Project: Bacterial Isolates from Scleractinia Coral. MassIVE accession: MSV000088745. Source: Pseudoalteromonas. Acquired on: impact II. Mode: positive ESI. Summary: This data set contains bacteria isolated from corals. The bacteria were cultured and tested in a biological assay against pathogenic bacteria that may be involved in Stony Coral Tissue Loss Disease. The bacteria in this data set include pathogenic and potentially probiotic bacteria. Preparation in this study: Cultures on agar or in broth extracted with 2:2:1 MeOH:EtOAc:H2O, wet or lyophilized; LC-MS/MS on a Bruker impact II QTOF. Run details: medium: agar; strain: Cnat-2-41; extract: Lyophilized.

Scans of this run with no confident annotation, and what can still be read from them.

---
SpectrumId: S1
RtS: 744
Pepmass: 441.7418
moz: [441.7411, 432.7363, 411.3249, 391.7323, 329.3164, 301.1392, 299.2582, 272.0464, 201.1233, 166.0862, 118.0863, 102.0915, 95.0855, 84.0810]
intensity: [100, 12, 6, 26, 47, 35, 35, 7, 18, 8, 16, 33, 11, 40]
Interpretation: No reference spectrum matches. No confident formula. Small ions: 118.0863 C5H12NO2+, 102.0915 C5H12NO+, 95.0855 C7H11+, 84.0810 C5H10N+. Commonly read as 84.0810 (lysine or pipecolate immonium), though other structures fit.

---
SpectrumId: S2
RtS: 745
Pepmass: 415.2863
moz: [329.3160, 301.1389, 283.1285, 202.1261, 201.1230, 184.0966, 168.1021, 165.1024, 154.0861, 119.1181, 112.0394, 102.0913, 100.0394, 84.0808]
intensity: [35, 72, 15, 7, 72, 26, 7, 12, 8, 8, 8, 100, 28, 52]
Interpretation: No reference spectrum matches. No confident formula. Small ions: 165.1024 C9H13N2O+, 154.0861 C8H12NO2+, 119.1181 C5H15N2O+, 112.0394 C5H6NO2+, 102.0913 C5H12NO+, 100.0394 C4H6NO2+, 84.0808 C5H10N+. Commonly read as 84.0808 (lysine or pipecolate immonium), though other structures fit.

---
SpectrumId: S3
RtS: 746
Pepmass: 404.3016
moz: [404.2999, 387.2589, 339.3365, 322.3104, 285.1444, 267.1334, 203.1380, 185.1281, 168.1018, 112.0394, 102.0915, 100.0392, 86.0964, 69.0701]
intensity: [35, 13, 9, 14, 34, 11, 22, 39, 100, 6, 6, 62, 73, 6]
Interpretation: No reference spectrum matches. Candidate ion formulas, none certain: C21H42NO6+ 0.11. Small ions: 112.0394 C5H6NO2+, 102.0915 C5H12NO+, 100.0392 C4H6NO2+, 86.0964 C5H12N+, 69.0701 C5H9+. Commonly read as 86.0964 (leucine or isoleucine immonium), though other structures fit.

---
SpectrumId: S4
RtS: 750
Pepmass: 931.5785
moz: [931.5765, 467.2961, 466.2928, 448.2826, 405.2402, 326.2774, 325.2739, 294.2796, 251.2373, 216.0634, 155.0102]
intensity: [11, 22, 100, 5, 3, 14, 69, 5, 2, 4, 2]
assignment: ["precursor", null, "C22H45NO7P+", "C22H43NO6P+", null, null, "C20H37O3+", "C19H36NO+", null, null, null]
Interpretation: Tentative composition C44H89N2O14P2+. Likely class: Glycerophospholipids. Estimated probability 0.81.

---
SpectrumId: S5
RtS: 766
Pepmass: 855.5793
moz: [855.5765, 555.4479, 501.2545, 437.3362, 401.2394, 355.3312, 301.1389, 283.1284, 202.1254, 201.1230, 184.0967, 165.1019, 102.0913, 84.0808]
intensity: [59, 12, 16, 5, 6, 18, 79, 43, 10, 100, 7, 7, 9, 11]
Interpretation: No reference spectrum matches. No confident formula. Small ions: 102.0913 C5H12NO+, 84.0808 C5H10N+.

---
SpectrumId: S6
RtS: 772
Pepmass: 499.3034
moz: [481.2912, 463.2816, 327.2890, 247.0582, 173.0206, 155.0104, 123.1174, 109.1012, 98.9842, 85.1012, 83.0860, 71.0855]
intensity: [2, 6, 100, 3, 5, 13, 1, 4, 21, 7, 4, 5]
assignment: [null, "C23H44O7P+ (loss of 2 H2O)", "C20H39O3+", null, "C3H10O6P+", "C3H8O5P+", null, "C8H13+", "H4O4P+", "C6H13+", null, "C5H11+"]
Interpretation: Tentatively the lipid LPG 17:0 (C23H47O9P, [M+H]+). Estimated probability 0.94.

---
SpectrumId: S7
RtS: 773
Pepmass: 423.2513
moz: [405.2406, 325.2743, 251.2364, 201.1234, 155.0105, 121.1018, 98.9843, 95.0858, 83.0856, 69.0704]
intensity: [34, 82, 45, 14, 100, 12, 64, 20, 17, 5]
assignment: ["C20H38O6P+ (loss of H2O)", "C20H37O3+ (loss of H3PO4)", "C17H31O+", null, "C3H8O5P+", "C9H13+", "H4O4P+", "C7H11+", "C6H11+", "C5H9+"]
Interpretation: Tentatively the lipid LPA 17:1 (C20H39O7P, [M+H]+). Estimated probability 0.57.

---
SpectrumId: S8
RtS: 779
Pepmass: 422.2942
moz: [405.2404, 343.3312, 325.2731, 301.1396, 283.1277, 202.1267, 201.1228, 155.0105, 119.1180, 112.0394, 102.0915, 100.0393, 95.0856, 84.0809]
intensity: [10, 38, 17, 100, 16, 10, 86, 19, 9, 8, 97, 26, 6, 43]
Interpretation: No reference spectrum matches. No confident formula. Small ions: 119.1180 C5H15N2O+, 112.0394 C5H6NO2+, 102.0915 C5H12NO+, 100.0393 C4H6NO2+, 95.0856 C7H11+, 84.0809 C5H10N+. Commonly read as 84.0809 (lysine or pipecolate immonium), though other structures fit.

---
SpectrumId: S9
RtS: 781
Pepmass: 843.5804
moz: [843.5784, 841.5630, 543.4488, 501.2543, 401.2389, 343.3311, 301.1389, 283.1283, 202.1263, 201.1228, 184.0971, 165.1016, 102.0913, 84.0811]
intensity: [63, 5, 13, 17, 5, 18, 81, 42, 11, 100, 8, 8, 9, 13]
assignment: ["precursor", null, "C29H59N4O5+", "C22H37N4O9+", null, "C20H43N2O2+", "C13H21N2O6+", "C13H19N2O5+", null, "C9H17N2O3+", "C9H14NO3+", "C9H13N2O+", "C5H12NO+", "C5H10N+"]
Interpretation: Tentative composition C42H79N6O11+. Estimated probability 0.59.

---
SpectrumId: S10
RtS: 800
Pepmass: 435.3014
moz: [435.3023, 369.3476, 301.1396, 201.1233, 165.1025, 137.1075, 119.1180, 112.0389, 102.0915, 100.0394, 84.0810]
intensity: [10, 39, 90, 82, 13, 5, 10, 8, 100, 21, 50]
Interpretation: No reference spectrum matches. No confident formula. Small ions: 165.1025 C9H13N2O+, 137.1075 C8H13N2+, 119.1180 C5H15N2O+, 112.0389 C5H6NO2+, 102.0915 C5H12NO+, 100.0394 C4H6NO2+, 84.0810 C5H10N+. Commonly read as 84.0810 (lysine or pipecolate immonium), though other structures fit.

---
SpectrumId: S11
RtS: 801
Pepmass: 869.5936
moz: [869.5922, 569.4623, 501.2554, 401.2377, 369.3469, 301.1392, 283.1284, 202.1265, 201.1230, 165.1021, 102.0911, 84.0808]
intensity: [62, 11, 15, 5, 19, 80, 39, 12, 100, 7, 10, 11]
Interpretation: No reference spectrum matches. No confident formula. Small ions: 165.1021 C9H13N2O+, 102.0911 C5H12NO+, 84.0808 C5H10N+.

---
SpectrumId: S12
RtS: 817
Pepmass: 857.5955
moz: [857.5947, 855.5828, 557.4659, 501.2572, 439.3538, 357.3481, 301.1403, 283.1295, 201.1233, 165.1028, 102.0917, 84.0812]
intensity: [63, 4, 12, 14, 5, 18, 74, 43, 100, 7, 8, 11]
assignment: ["precursor", null, null, null, null, "C21H45N2O2+", null, null, "C9H17N2O3+", "C9H13N2O+", "C5H12NO+", "C5H10N+"]
Interpretation: Likely formula C43H80N6O11 ([M+H]+, ion C43H81N6O11+). Estimated probability 0.75.
Ranked candidates for C43H80N6O11 [M+H]+: CCCCCCCCCCCCCCCC(=O)NCCCCCN(O)C(=O)CCC(=O)NCCCCCN(O)C(=O)CCC(=O)NCCCCCN(O)C(=O)CCC(=O)O (in silico) (17%); none of these (83%)

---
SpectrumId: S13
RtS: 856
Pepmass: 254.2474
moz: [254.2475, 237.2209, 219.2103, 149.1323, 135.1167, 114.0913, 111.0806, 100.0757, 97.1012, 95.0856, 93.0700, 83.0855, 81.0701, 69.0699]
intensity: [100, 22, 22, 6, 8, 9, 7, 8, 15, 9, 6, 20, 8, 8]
assignment: ["precursor", "C16H29O+ (loss of NH3)", "C16H27+ (loss of H2O + NH3)", null, "C10H15+", "C6H12NO+", "C7H11O+", "C5H10NO+", "C7H13+", "C7H11+", "C7H9+", "C6H11+", "C6H9+", "C5H9+"]
Interpretation: Likely formula C16H31NO ([M+H]+, ion C16H32NO+). Likely class: Fatty Acyls. Estimated probability 0.73.

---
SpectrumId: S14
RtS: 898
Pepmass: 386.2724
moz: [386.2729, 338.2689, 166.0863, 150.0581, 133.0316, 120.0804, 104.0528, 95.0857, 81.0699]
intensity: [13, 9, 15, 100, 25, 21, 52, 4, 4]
assignment: ["precursor", "C20H36NO3+ (loss of CH4S)", "C9H12NO2+", "C5H12NO2S+", "C5H9O2S+", "C8H10N+", "C4H10NS+", null, null]
Interpretation: Likely the lipid FA 16:1 amide of methionine (C21H39NO3S, [M+H]+). Estimated probability 0.80.

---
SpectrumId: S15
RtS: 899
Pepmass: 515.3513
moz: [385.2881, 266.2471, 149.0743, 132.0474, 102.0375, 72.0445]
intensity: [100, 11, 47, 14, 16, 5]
assignment: ["C21H41N2O2S+", "C17H32NO+", "C5H13N2OS+", "C5H10NOS+", "C4H8NS+", "C3H6NO+"]
Interpretation: Likely formula C27H50N2O5S ([M+H]+, ion C27H51N2O5S+). Likely class: Fatty Acyls. Estimated probability 0.85.
Ranked candidates for C27H50N2O5S [M+H]+: CCCCCCC=CCCCCCCCC(=O)SCCNC(=O)CCNC(=O)C(O)C(C)(C)CO (in silico) (17%); none of these (83%)

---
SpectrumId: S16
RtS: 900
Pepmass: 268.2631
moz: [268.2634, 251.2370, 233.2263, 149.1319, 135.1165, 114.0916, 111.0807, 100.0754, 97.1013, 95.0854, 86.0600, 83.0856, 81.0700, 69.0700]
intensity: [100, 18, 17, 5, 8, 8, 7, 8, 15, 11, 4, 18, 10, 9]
assignment: ["precursor", "C17H31O+ (loss of NH3)", "C17H29+ (loss of H2O + NH3)", null, "C10H15+", "C6H12NO+", "C7H11O+", "C5H10NO+", "C7H13+", "C7H11+", "C4H8NO+", "C6H11+", "C6H9+", "C5H9+"]
Interpretation: Tentatively the lipid FA 17:1 amide (C17H33NO, [M+H]+). Estimated probability 0.52.

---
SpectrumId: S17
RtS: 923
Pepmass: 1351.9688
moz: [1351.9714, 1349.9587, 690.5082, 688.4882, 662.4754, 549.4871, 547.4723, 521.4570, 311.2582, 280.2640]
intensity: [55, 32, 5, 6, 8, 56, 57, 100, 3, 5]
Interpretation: Tentative composition C72H141N2O16P2+. This ion alone may not settle the call. Some main peaks are unassigned, so the spectrum may be mixed.

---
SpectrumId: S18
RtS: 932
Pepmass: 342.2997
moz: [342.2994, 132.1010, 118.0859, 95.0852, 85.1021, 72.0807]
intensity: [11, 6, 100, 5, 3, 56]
assignment: ["precursor", "C6H14NO2+", "C5H12NO2+", "C7H11+", null, "C4H10N+"]
Interpretation: [M+H]+ of C20H39NO3; a weak lead is 2-(pentadecanoylamino)pentanoic acid, CCCCCCCCCCCCCCC(=O)NC(CCC)C(=O)O or something close to it. Likely class: Carboxylic acids and derivatives. Estimated probability 0.52.
Ranked candidates for C20H39NO3 [M+H]+: 2-(pentadecanoylamino)pentanoic acid, CCCCCCCCCCCCCCC(=O)NC(CCC)C(=O)O (35%); none of these (65%)

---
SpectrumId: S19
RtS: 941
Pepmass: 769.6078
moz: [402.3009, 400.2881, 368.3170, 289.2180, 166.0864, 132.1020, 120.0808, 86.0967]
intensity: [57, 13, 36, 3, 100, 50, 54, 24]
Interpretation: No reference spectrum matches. No confident formula. Small ions: 132.1020 C6H14NO2+, 120.0808 C8H10N+, 86.0967 C5H12N+. Commonly read as 120.0808 (phenylalanine immonium), 86.0967 (leucine or isoleucine immonium), though other structures fit.

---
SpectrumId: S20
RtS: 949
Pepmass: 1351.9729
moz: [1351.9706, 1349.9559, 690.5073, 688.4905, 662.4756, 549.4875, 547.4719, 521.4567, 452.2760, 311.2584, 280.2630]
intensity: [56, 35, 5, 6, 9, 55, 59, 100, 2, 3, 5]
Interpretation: Tentative composition C72H141N2O16P2+. This ion alone may not settle the call. Some main peaks are unassigned, so the spectrum may be mixed.

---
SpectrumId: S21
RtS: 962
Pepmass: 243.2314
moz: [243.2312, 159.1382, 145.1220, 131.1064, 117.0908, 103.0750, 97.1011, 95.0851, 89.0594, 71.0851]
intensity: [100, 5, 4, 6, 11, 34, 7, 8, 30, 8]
assignment: ["precursor", "C9H19O2+ (loss of C6H12)", "C8H17O2+ (loss of C7H14)", "C7H15O2+", "C6H13O2+", "C5H11O2+", "C7H13+", "C7H11+", null, "C5H11+"]
Interpretation: [M+H]+ of C15H30O2; probably Pentadecanoic acid, CCCCCCCCCCCCCCC(=O)O or a near isomer. Likely class: Fatty Acyls. Estimated probability 0.74.
Ranked candidates for C15H30O2 [M+H]+: Pentadecanoic acid, CCCCCCCCCCCCCCC(=O)O (39%); Methyl tetradecanoate, CCCCCCCCCCCCCC(=O)OC (7%); none of these (54%)

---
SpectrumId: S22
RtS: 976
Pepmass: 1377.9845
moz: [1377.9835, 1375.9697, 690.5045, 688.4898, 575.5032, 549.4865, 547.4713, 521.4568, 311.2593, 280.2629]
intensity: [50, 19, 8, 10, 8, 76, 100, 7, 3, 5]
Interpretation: Tentative composition C72H144N2NaO16P2+. This ion alone may not settle the call. Some main peaks are unassigned, so the spectrum may be mixed.

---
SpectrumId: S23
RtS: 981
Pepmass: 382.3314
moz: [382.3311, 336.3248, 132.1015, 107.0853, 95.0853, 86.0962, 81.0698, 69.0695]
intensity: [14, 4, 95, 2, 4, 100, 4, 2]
assignment: ["precursor", "C22H42NO+ (loss of CH2O2)", "C6H14NO2+", null, "C7H11+", "C5H12N+", null, null]
Interpretation: Likely formula C23H43NO3 ([M+H]+, ion C23H44NO3+). Likely class: Carboxylic acids and derivatives. Estimated probability 0.98.

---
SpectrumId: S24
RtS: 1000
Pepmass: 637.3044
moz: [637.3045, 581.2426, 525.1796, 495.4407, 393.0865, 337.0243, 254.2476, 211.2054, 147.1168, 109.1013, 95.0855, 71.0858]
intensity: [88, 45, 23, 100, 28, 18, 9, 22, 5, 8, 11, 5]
assignment: ["precursor", "C29H43O8P2+ (loss of C4H8)", "C25H35O8P2+", null, "C15H23O8P2+", "C11H15O8P2+", null, "C14H27O+", "C11H15+", "C8H13+", "C7H11+", "C5H11+"]
Interpretation: Likely formula C33H50O8P2 ([M+H]+, ion C33H51O8P2+). A better scan would help confirm this. Estimated probability 0.74.
Ranked candidates for C33H50O8P2 [M+H]+: CC(C)(C)c1ccc(OP2(=O)OCC3(CO2)COP(=O)(Oc2ccc(C(C)(C)C)cc2C(C)(C)C)OC3)c(C(C)(C)C)c1 (35%); none of these (65%)

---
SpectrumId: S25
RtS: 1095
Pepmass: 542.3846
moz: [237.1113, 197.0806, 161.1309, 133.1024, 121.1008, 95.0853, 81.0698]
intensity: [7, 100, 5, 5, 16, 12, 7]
assignment: ["C13H17O4+", "C10H13O4+", null, null, "C9H13+", "C7H11+", "C6H9+"]
Interpretation: Likely formula C33H48O5 ([M+NH4]+, ion C33H52NO5+). Estimated probability 0.72.

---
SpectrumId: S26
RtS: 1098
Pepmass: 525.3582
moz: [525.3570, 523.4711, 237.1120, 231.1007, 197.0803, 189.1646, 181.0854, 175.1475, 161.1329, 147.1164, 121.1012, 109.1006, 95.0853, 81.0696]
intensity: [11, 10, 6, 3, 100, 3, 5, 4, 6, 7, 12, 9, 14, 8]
assignment: ["precursor", null, "C13H17O4+", null, "C10H13O4+", null, "C10H13O3+", "C13H19+", "C12H17+", "C11H15+", "C9H13+", "C8H13+", "C7H11+", "C6H9+"]
Interpretation: Tentative composition C33H49O5+. This ion alone may not settle the call. Estimated probability 0.74.

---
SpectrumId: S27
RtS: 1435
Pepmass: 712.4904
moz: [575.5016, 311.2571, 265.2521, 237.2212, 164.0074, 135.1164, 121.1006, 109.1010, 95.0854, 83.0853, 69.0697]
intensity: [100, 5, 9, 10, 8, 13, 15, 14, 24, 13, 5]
assignment: ["C35H68NaO4+", "C19H35O3+", "C18H33O+", "C16H29O+", "C2H8NNaO4P+", "C10H15+", "C9H13+", "C8H13+", "C7H11+", "C6H11+", "C5H9+"]
Interpretation: Likely the lipid PE 32:1 (C37H72NO8P, [M+Na]+). This ion alone may not settle the call. Estimated probability 0.71.

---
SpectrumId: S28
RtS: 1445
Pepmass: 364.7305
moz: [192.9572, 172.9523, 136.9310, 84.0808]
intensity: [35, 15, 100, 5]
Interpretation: Likely inorganic or metal-containing ion. A better scan would help confirm this. Estimated probability 0.78.
